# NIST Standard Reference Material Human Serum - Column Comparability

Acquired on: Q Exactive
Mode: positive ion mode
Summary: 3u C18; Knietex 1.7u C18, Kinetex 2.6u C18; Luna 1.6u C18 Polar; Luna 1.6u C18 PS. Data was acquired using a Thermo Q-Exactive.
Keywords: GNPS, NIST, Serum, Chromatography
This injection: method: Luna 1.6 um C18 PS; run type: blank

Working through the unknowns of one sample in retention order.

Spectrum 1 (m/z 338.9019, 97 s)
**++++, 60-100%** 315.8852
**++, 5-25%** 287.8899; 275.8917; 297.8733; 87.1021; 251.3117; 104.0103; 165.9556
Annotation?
Likely inorganic or metal-containing ion.

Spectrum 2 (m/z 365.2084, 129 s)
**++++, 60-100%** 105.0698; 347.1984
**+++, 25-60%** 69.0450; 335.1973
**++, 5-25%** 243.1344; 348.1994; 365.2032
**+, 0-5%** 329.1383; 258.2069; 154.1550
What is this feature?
Losses from the precursor: H2O to 347.1984, CH2O to 335.1973. Candidate ion formulas, none certain: C19H29N2O5+ (80% of fragment height). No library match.

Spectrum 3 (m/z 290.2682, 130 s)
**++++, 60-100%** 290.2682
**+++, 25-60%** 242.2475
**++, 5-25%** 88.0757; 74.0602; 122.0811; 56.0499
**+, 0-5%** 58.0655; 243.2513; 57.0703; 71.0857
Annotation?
Tentatively N,N-bis(2-hydroxyethyl)dodecan-1-amine oxide, CCCCCCCCCCCC[N+]([O-])(CCO)CCO or a related isomer (C16H35NO3, [M+H]+).
Possible structures for C16H35NO3 [M+H]+ (probability): N,N-bis(2-hydroxyethyl)dodecan-1-amine oxide, CCCCCCCCCCCC[N+]([O-])(CCO)CCO 34%; other 66%
Peak formulas, by exact mass: 290.2682 = C16H36NO3+ (precursor); 242.2475 = C15H32NO+ loss of CH4O2; 122.0811 = C4H12NO3+; 88.0757 = C4H10NO+; 74.0602 = C3H8NO+; 71.0857 = C5H11+; 58.0655 = C3H8N+; 57.0703 = C4H9+; 56.0499 = C3H6N+

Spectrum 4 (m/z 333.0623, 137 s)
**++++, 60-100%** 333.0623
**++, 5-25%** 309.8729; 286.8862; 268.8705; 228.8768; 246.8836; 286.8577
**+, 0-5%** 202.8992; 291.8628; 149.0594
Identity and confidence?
Ion formula C12H14N4NaO4S+; adduct and structure open. Another ion of the same compound would help confirm this.

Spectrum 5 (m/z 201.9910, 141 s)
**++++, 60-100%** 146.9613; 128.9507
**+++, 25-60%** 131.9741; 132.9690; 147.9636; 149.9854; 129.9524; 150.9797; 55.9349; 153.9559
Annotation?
Likely inorganic or metal-containing ion.

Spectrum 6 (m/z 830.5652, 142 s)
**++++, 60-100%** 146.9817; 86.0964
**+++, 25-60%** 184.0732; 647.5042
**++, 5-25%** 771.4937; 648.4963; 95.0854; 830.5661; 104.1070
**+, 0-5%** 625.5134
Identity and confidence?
Likely formula C46H82NO8P ([M+Na]+, ion C46H82NNaO8P+). Likely class: Glycerophospholipids.
Peak formulas, by exact mass: 830.5661 = C46H82NNaO8P+ (precursor); 771.4937 = C43H73NaO8P+ loss of C3H9N; 146.9817 = C2H5NaO4P+; 104.1070 = C5H14NO+; 95.0854 = C7H11+; 86.0964 = C5H12N+

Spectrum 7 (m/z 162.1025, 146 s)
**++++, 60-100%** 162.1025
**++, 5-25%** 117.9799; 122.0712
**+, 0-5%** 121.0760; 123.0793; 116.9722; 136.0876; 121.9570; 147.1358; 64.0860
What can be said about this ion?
Ion formula C9H12N3+; adduct and structure open. A better scan would help confirm this.

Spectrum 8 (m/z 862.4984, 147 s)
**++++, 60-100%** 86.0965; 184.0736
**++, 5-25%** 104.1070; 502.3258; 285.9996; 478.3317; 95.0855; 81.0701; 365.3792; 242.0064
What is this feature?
No confident formula. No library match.
